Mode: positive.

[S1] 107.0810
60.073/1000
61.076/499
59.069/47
Tentative composition C3H11N2O2+. Another ion of the same compound would help confirm this. Much of the strong signal is not assigned to this ion. The spectrum may be mixed. Elutes at 463 s. CE 30.

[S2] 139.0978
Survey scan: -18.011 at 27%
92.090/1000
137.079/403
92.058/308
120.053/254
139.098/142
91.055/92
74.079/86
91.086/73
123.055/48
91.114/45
Unassigned. Elutes at 460 s. CE 30.

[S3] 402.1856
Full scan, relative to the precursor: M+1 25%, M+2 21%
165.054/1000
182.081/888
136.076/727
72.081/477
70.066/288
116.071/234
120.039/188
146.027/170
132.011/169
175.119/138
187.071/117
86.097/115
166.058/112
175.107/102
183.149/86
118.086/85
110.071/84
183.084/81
Fragments with one fitting formula: 136.076 C8H10NO+, 118.086 C5H12NO2+, 116.071 C5H10NO2+, 110.071 C5H8N3+, 86.097 C5H12N+, 72.081 C4H10N+, 70.066 C4H8N+. Possible markers: 136.076 (tyrosine immonium), 70.066 (proline immonium). Elutes at 463 s. CE 30.

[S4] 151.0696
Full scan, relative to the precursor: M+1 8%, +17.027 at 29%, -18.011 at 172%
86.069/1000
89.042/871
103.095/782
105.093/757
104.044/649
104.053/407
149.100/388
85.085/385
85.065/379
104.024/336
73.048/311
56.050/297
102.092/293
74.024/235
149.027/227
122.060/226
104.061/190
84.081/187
Unassigned. Elutes at 466 s. CE 30.

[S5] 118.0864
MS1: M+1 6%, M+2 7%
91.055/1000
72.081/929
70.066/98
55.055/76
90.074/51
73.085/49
Composition C5H12NO2+; not identified further. Elutes at 460 s. CE 30.

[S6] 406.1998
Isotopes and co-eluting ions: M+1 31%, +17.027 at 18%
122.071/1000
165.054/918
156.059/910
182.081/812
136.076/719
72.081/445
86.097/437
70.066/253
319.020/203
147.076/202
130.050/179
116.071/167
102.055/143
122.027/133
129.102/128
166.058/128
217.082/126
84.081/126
Fragments with one fitting formula: 147.076 C5H11N2O3+, 136.076 C8H10NO+, 130.050 C5H8NO3+, 129.102 C6H13N2O+, 122.071 C6H8N3+, 116.071 C5H10NO2+, 102.055 C4H8NO2+, 86.097 C5H12N+, 84.081 C5H10N+, 72.081 C4H10N+, 70.066 C4H8N+. Possible markers: 136.076 (tyrosine immonium), 86.097 (leucine or isoleucine immonium), 70.066 (proline immonium). Tentative formulas, best first: C17H32N3O6S+ 0.39. Elutes at 469 s. CE 30.

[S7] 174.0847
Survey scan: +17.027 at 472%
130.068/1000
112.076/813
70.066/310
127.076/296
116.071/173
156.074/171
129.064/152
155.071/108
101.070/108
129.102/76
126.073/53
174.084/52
Neutral losses: H2O to 156.074, CH3NO to 129.064. Elutes at 463 s. CE 30.

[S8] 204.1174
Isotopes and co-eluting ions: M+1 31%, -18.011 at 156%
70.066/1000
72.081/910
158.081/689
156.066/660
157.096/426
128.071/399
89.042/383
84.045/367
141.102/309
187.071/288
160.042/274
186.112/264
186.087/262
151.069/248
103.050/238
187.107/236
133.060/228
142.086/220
Fragments with one fitting formula: 84.045 C4H6NO+, 72.081 C4H10N+, 70.066 C4H8N+. Possible markers: 84.045 (glutamate or glutamine fragment), 70.066 (proline immonium). Elutes at 464 s. CE 30.

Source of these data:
Sample origin: Mus musculus gut microbiota
Acquired on: Thermo Q Exactive Orbitrap
Treatment: 13C-inulin
Method: HILIC positive mode
Dose: 4 g/L
Material: culture medium of fecal microbiota
Time: 24 h
Sample: chromatography: HILIC; SeQuant ZIC-HILIC (150 x 2.1mm, 5um)
Title: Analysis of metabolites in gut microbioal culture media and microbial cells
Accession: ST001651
